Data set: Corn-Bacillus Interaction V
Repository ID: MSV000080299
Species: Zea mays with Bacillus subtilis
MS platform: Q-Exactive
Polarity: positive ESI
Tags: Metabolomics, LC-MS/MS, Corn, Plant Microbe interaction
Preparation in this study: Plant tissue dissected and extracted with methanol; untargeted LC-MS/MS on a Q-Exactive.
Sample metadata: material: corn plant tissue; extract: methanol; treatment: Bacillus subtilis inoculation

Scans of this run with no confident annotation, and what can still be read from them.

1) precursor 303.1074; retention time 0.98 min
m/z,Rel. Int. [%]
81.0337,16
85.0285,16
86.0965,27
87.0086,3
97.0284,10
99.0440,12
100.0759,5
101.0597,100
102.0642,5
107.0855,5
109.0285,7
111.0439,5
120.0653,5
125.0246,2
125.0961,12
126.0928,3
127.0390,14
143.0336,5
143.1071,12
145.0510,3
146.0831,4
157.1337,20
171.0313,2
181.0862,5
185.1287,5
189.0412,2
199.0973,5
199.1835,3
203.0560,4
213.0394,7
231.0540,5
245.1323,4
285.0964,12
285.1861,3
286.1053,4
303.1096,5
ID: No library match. Formula: undetermined. Neutral losses: H2O to 285.0964. Fragments with one fitting formula: 143.1071 C8H15O2+, 120.0653 C4H10NO3+, 100.0759 C5H10NO+, 86.0965 C5H12N+, 85.0285 C4H5O2+, 81.0337 C5H5O+.

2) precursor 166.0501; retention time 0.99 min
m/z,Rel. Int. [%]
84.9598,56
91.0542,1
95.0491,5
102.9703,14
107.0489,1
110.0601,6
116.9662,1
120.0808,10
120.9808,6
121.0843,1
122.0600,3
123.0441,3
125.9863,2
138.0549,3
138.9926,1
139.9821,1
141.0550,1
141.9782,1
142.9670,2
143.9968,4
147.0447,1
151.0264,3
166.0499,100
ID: Reads as calcium adduct ion (CaC2H12N3O3+).

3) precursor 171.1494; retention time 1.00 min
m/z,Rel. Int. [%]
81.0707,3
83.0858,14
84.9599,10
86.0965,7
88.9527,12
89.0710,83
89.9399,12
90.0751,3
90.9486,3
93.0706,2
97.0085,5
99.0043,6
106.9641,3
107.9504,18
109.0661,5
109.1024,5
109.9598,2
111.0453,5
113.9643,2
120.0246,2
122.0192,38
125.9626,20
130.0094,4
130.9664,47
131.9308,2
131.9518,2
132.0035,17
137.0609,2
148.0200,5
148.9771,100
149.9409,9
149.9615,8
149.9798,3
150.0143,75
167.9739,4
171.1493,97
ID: Tentative composition C9H19N2O+. This scan alone may not settle the call. Much of the strong signal is not assigned to this ion.

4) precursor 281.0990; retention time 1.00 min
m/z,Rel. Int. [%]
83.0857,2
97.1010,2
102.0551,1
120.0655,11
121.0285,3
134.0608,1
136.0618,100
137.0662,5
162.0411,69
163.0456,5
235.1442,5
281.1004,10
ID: Tentatively 3-hydroxy-2-(7H-purin-6-ylcarbamoylamino)butanoic acid, CC(O)C(NC(=O)Nc1ncnc2nc[nH]c12)C(=O)O (C10H12N6O4, [M+H]+).
Fragment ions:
  120.0655 = C4H10NO3+
  136.0618 = C5H6N5+
  162.0411 = C6H4N5O+
  281.1004 = C10H13N6O4+ (precursor)
Candidates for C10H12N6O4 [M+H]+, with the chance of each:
  0.66 3-hydroxy-2-(7H-purin-6-ylcarbamoylamino)butanoic acid, CC(O)C(NC(=O)Nc1ncnc2nc[nH]c12)C(=O)O
  0.34 not listed

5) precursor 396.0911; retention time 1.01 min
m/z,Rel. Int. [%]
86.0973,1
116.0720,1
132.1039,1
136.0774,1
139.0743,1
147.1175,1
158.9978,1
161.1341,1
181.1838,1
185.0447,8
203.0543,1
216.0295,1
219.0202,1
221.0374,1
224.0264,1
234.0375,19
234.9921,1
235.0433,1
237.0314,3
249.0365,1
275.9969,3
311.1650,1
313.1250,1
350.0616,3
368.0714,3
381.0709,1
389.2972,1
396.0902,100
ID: Tentative composition C15H19NNaO10+.
Fragment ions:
  147.1175 = C11H15+
  185.0447 = C8H9O5+
  203.0543 = C8H11O6+
  216.0295 = C11H6NO4+
  234.0375 = C9H9NNaO5+
  249.0365 = C10H10NaO6+
  275.9969 = C6H7NNaO10+
  350.0616 = C14H15NaO9+•
  368.0714 = C14H17NaO10+•
  396.0902 = C15H19NNaO10+ (precursor)
Candidates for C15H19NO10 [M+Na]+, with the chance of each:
  0.19 DIMBOA + O-Hex, COc1ccc2c(c1)OC(OC1OC(CO)C(O)C(O)C1O)C(=O)N2O
  0.04 COC(=O)CC(C=CC(=O)O)=C(C#N)OC1OC(CO)C(O)C(O)C1O
  0.77 not listed

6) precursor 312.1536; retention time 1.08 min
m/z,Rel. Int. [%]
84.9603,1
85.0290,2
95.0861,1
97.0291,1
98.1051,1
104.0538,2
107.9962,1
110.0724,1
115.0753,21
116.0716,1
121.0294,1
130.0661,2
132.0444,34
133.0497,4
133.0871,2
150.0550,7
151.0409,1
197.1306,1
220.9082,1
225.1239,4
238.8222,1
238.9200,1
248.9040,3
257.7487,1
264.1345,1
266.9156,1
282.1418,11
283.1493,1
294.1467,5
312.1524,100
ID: C12H23N3NaO5+; most likely C12H23N3O5 as [M+Na]+. No structure assigned.
Fragment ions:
  85.0290 = C4H5O2+
  97.0291 = C5H5O2+
  115.0753 = C6H11O2+
  130.0661 = C9H8N+
  132.0444 = C8H6NO+
  150.0550 = C8H8NO2+
  225.1239 = C11H17N2O3+
  282.1418 = C11H21N3NaO4+
  312.1524 = C12H23N3NaO5+ (precursor)

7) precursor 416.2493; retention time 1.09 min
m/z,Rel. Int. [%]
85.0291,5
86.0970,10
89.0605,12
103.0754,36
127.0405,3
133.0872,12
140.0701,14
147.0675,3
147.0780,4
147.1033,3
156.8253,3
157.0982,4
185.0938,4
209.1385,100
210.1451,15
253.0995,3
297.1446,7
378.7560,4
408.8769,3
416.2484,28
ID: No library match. Formula: undetermined. Fragments with one fitting formula: 89.0605 C4H9O2+, 86.0970 C5H12N+, 85.0291 C4H5O2+.

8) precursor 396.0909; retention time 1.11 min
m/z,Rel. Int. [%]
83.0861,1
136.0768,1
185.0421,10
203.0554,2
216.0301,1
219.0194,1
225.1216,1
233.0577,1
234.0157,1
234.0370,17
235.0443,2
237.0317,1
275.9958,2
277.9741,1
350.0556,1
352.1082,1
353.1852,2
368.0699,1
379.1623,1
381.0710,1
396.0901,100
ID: Tentative composition C15H19NNaO10+.
Fragment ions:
  185.0421 = C6H10NaO5+
  203.0554 = C8H11O6+
  216.0301 = C11H6NO4+
  234.0370 = C9H9NNaO5+
  235.0443 = C8H11O8+
  275.9958 = C6H7NNaO10+
  396.0901 = C15H19NNaO10+ (precursor)
Candidates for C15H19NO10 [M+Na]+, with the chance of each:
  0.28 DIMBOA + O-Hex, COc1ccc2c(c1)OC(OC1OC(CO)C(O)C(O)C1O)C(=O)N2O
  0.72 not listed

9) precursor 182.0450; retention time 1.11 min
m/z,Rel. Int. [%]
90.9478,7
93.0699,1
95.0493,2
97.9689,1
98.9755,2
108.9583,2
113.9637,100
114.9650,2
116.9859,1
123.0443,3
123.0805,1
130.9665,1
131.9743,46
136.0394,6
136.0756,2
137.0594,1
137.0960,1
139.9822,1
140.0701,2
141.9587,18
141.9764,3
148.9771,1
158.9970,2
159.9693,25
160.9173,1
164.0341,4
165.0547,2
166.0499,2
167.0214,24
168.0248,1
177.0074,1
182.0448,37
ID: Tentative composition C8H8NO4+. Possibly formed in the source. Much of the strong signal is not assigned to this ion.

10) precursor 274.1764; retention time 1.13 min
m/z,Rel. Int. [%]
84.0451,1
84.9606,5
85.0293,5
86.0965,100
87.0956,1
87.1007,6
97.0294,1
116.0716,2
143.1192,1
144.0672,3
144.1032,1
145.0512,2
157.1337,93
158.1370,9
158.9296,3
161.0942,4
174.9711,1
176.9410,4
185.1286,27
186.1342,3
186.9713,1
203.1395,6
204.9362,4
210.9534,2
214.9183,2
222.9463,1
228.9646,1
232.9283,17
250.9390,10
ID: C12H24N3O4+; most likely C12H23N3O4 as [M+H]+. No structure assigned. Class: Polypeptides.
Fragment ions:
  85.0293 = C4H5O2+
  86.0965 = C5H12N+
  157.1337 = C8H17N2O+
  185.1286 = C9H17N2O2+
  203.1395 = C9H19N2O3+
Candidates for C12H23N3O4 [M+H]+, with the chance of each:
  0.27 Leu-Ala-Ala, CC(C)CC(N)C(=O)NC(C)C(=O)NC(C)C(=O)O
  0.11 Ile-Ala-Ala, CCC(C)C(N)C(=O)NC(C)C(=O)NC(C)C(=O)O
  0.06 Ala-Ile-Ala, CCC(C)C(NC(=O)C(C)N)C(=O)NC(C)C(=O)O
  0.04 Ala-Leu-Ala, CC(C)CC(NC(=O)C(C)N)C(=O)NC(C)C(=O)O
  0.52 not listed

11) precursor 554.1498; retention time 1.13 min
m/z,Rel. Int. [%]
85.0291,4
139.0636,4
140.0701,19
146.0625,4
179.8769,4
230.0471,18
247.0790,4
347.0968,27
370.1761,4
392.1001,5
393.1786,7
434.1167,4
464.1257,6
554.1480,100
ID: C22H29NNaO14+; most likely C22H29NO14 as [M+Na]+. No structure assigned. This ion alone may not settle the call.
Fragment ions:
  85.0291 = C4H5O2+
  139.0636 = C7H9NO2+•
  140.0701 = C7H10NO2+
  247.0790 = C8H16NaO7+
  392.1001 = C18H18NO9+
  434.1167 = C19H23NaO10+•
  554.1480 = C22H29NNaO14+ (precursor)

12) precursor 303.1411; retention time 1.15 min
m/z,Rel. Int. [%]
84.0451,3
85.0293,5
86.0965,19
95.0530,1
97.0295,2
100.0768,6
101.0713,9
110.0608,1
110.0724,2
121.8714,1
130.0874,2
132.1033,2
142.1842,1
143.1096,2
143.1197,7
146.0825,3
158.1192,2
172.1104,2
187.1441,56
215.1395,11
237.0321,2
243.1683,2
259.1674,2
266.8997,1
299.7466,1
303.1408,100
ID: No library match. Formula: undetermined. Fragments with one fitting formula: 101.0713 C4H9N2O+, 86.0965 C5H12N+, 85.0293 C4H5O2+, 84.0451 C4H6NO+.

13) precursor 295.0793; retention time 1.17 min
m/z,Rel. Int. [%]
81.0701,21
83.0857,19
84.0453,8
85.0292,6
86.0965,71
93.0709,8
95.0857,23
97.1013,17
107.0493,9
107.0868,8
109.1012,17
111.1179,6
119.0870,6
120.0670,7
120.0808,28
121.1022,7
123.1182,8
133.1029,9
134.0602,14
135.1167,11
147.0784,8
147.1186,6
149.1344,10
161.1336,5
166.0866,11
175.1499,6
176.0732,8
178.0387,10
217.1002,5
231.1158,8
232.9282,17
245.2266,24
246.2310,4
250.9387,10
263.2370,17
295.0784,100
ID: Likely inorganic or metal-containing ion. This scan alone may not settle the call.

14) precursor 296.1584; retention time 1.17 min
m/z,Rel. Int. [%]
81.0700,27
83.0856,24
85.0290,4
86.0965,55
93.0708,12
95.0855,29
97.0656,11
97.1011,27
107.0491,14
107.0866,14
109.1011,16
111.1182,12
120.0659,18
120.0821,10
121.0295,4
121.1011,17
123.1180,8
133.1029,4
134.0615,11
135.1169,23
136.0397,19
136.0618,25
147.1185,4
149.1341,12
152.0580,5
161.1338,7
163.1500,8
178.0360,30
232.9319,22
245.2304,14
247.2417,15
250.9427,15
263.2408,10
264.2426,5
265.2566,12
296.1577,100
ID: Tentative composition C12H23N3NaO4+. This ion alone may not settle the call.
Fragment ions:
  81.0700 = C6H9+
  83.0856 = C6H11+
  85.0290 = C4H5O2+
  86.0965 = C5H12N+
  93.0708 = C7H9+
  95.0855 = C7H11+
  97.0656 = C6H9O+
  97.1011 = C7H13+
  107.0491 = C7H7O+
  109.1011 = C8H13+
  120.0659 = C4H10NO3+
  121.1011 = C9H13+
  135.1169 = C10H15+
  136.0397 = C7H6NO2+
  296.1577 = C12H23N3NaO4+ (precursor)

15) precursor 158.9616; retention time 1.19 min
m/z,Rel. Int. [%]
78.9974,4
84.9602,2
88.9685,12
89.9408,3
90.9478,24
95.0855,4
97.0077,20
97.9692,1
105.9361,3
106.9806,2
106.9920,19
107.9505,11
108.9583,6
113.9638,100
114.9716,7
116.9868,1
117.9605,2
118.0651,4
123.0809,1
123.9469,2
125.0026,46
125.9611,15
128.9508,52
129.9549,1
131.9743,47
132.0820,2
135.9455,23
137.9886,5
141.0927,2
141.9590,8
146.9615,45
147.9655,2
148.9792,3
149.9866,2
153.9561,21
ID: Likely inorganic or metal-containing ion.

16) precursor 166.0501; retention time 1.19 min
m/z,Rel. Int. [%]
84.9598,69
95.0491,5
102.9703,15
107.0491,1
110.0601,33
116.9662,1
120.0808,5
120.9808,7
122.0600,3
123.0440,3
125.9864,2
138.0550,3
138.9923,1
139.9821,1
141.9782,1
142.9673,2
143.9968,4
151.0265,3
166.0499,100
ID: Reads as calcium adduct ion (CaC2H12N3O3+).
